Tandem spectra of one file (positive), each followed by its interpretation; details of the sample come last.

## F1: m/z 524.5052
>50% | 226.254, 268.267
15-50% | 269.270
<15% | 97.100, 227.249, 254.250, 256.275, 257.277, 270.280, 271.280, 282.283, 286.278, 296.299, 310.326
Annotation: Best ion formula, uncertain: C33H66NO3+. Much of the strong signal is not assigned to this ion. Retention time: 10.5 min.

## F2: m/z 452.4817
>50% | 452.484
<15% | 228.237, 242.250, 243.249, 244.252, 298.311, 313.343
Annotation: C30H62NO+; most likely C30H61NO as [M+H]+. No structure assigned. Confidence 0.72. Retention time: 10.2 min.
Structure candidates for C30H61NO [M+H]+, most likely first: N-pentadecylpentadecanamide, CCCCCCCCCCCCCCCNC(=O)CCCCCCCCCCCCCC: 22% | N-hexadecyltetradecanamide, CCCCCCCCCCCCCCCCNC(=O)CCCCCCCCCCCCC: 13% | N-tetradecylhexadecanamide, CCCCCCCCCCCCCCCC(=O)NCCCCCCCCCCCCCC: 3% | other: 62%
Assigned peaks: 452.484: C30H62NO+ (precursor) | 313.343: C21H45O+ | 298.311: C19H40NO+ | 242.250: C15H32NO+

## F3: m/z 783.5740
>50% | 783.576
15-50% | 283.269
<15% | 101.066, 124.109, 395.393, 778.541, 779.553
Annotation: Best ion formula, uncertain: C44H81NO8P+. What was isolated is the M+1 isotope of that ion. Retention time: 9.1 min.

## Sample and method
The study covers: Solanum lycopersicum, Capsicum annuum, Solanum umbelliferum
Acquired on: micrOTOF-Q II
Material: fruit
Fruit state: dry
Extract: ethyl acetate:methanol:water 2:2:1
Data set: 3D Nightshades MTQ
Tags: Plant, Metabolomics, Untargeted Metabolomics, GNPS, Nightshade
